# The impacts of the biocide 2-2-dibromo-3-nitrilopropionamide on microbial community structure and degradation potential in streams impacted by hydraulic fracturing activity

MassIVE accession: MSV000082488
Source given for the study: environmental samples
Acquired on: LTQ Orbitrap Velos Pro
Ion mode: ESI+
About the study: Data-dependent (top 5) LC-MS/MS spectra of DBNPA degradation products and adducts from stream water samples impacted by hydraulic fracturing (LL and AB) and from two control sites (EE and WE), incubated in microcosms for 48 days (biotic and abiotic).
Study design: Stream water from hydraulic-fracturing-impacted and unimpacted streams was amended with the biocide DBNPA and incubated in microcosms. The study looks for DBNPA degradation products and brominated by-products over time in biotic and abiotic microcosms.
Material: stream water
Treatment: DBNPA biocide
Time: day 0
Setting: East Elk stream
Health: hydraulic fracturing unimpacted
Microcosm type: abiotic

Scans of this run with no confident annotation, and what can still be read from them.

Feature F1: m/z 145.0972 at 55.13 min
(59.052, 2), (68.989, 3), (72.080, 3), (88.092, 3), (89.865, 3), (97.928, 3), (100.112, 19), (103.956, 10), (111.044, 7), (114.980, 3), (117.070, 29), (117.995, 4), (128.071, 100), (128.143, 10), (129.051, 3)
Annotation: Tentatively Adipamide, NC(=O)CCCCC(N)=O (C6H12N2O2, [M+H]+).
Structure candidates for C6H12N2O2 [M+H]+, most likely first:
Adipamide, NC(=O)CCCCC(N)=O: 0.63
something else: 0.37
Annotated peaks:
128.071 C6H10NO2+ (NH3 lost)

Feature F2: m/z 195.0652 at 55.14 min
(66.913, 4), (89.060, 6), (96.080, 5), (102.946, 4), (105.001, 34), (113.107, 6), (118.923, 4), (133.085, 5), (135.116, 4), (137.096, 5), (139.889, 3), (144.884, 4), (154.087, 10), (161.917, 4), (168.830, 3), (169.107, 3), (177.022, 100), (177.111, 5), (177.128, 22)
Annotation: Tentative composition C10H11O4+. Some main peaks are unassigned, so the spectrum may be mixed.

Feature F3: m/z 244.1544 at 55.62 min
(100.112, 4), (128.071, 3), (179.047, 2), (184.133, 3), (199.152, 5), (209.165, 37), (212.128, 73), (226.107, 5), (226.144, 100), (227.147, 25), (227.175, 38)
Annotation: Tentative composition C12H22NO4+.
Annotated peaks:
100.112 C6H14N+ (C6H8O4 lost)
212.128 C11H18NO3+ (CH4O lost)
226.144 C12H20NO3+ (H2O lost)

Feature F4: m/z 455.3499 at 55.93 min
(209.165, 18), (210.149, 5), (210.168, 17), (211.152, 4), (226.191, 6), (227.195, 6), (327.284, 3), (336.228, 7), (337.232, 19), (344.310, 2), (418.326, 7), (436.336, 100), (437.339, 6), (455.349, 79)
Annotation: Tentative composition C24H45N4O4+. What was isolated is the M+2 isotope of that ion.

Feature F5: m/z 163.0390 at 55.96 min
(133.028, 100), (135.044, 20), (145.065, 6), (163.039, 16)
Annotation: Tentative composition C9H7O3+. The call may need more than this one scan.
Annotated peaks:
133.028 C8H5O2+ (CH2O lost)
135.044 C8H7O2+ (CO lost)
163.039 precursor

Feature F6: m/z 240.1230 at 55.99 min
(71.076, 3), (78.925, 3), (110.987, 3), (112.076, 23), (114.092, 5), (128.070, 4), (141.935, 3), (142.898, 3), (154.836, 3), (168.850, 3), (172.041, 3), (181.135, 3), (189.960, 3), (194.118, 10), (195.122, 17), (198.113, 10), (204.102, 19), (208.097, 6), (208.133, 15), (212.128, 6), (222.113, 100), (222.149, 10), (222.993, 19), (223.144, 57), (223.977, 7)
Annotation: Ion C12H18NO4+, likely [M+H]+ of C12H17NO4; structure open.
Annotated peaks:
112.076 C6H10NO+ (C6H8O3 lost)
114.092 C6H12NO+ (C6H6O3 lost)
128.070 C6H10NO2+ (C6H8O2 lost)
194.118 C11H16NO2+ (CH2O2 lost)
198.113 C10H16NO3+ (C2H2O lost)
204.102 C12H14NO2+ (2 H2O lost)
208.097 C11H14NO3+ (CH4O lost)
212.128 C11H18NO3+ (CO lost)
222.113 C12H16NO3+ (H2O lost)

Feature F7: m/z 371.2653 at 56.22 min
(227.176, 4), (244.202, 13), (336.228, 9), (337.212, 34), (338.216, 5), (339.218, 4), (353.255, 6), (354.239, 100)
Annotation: [M+H]+ of C18H34N4O4; a weak lead is N'-[6-[(6-amino-6-oxohexanoyl)amino]hexyl]hexanediamide, NC(=O)CCCCC(=O)NCCCCCCNC(=O)CCCCC(N)=O or something close to it.
Structure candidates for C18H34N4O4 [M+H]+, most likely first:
N'-[6-[(6-amino-6-oxohexanoyl)amino]hexyl]hexanediamide, NC(=O)CCCCC(=O)NCCCCCCNC(=O)CCCCC(N)=O: 0.23
something else: 0.77
Annotated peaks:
244.202 C12H26N3O2+ (C6H9NO2 lost)
336.228 C18H30N3O3+ (H2O + NH3 lost)
353.255 C18H33N4O3+ (H2O lost)
354.239 C18H32N3O4+ (NH3 lost)

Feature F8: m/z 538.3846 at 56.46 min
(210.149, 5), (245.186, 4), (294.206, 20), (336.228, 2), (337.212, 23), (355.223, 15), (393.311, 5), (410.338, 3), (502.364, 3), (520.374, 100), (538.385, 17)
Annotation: Tentative composition C29H52N3O6+.
Annotated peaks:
210.149 C12H20NO2+
245.186 C12H25N2O3+
294.206 C17H28NO3+
337.212 C18H29N2O4+
355.223 C18H31N2O5+ (C11H21NO lost)
393.311 C23H41N2O3+ (C6H11NO3 lost)
520.374 C29H50N3O5+ (H2O lost)
538.385 precursor

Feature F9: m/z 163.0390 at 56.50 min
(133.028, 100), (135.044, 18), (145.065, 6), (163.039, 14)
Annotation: Ion C9H7O3+, likely [M+H]+ of C9H6O3; structure open.
Structure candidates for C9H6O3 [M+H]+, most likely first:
4-Methylphthalic anhydride, Cc1ccc2c(c1)C(=O)OC2=O: 0.07
1a,7b-dihydrooxireno[2,3-c]isochromen-3-one, O=C1OC2OC2c2ccccc21: 0.05
something else: 0.88
Annotated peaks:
133.028 C8H5O2+ (CH2O lost)
135.044 C8H7O2+ (CO lost)
163.039 precursor

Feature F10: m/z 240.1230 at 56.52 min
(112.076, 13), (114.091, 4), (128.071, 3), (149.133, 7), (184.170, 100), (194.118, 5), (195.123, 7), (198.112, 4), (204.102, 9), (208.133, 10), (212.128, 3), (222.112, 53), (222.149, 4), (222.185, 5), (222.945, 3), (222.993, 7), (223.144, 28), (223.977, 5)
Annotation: Ion C12H18NO4+, likely [M+H]+ of C12H17NO4; structure open. Some main peaks are unassigned, so the spectrum may be mixed.

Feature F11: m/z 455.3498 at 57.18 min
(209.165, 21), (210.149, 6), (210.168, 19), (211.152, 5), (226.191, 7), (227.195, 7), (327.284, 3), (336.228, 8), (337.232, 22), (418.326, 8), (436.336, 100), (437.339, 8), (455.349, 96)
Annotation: Tentative composition C24H45N4O4+. What was isolated is the M+2 isotope of that ion.

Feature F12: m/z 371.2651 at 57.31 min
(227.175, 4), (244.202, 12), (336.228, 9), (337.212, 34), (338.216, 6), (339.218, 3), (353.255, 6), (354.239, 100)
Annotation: [M+H]+ of C18H34N4O4; a weak lead is N'-[6-[(6-amino-6-oxohexanoyl)amino]hexyl]hexanediamide, NC(=O)CCCCC(=O)NCCCCCCNC(=O)CCCCC(N)=O or something close to it.
Structure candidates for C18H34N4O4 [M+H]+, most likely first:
N'-[6-[(6-amino-6-oxohexanoyl)amino]hexyl]hexanediamide, NC(=O)CCCCC(=O)NCCCCCCNC(=O)CCCCC(N)=O: 0.23
something else: 0.77
Annotated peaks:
244.202 C12H26N3O2+ (C6H9NO2 lost)
336.228 C18H30N3O3+ (H2O + NH3 lost)
353.255 C18H33N4O3+ (H2O lost)
354.239 C18H32N3O4+ (NH3 lost)

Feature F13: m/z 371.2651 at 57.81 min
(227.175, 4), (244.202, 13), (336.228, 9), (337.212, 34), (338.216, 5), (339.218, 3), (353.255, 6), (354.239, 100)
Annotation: [M+H]+ of C18H34N4O4; a weak lead is N'-[6-[(6-amino-6-oxohexanoyl)amino]hexyl]hexanediamide, NC(=O)CCCCC(=O)NCCCCCCNC(=O)CCCCC(N)=O or something close to it.
Structure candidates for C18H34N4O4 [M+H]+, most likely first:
N'-[6-[(6-amino-6-oxohexanoyl)amino]hexyl]hexanediamide, NC(=O)CCCCC(=O)NCCCCCCNC(=O)CCCCC(N)=O: 0.23
something else: 0.77
Annotated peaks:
227.175 C12H23N2O2+ (C6H12N2O2 lost)
244.202 C12H26N3O2+ (C6H9NO2 lost)
336.228 C18H30N3O3+ (H2O + NH3 lost)
353.255 C18H33N4O3+ (H2O lost)
354.239 C18H32N3O4+ (NH3 lost)

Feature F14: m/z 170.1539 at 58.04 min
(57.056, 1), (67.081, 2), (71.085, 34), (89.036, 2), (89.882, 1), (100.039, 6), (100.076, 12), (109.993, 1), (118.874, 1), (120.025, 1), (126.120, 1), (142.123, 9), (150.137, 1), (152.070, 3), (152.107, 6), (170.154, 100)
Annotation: Neutral losses: C2H4 to 142.123. Fragments with one fitting formula: 71.085 C5H11+. Tentative formulas, best first: C10H20NO+ 0.48.

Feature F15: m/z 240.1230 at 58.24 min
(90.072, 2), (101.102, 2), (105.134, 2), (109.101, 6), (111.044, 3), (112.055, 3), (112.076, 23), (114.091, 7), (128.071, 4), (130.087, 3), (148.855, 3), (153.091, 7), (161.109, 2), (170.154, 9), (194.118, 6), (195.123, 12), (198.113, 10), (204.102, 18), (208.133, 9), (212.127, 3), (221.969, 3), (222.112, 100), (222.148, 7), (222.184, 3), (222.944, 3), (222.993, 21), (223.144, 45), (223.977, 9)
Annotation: Ion C12H18NO4+, likely [M+H]+ of C12H17NO4; structure open.
Annotated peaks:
109.101 C8H13+ (C4H5NO4 lost)
112.076 C6H10NO+ (C6H8O3 lost)
114.091 C6H12NO+ (C6H6O3 lost)
153.091 C9H13O2+ (C3H5NO2 lost)
194.118 C11H16NO2+ (CH2O2 lost)
198.113 C10H16NO3+ (C2H2O lost)
204.102 C12H14NO2+ (2 H2O lost)
222.112 C12H16NO3+ (H2O lost)
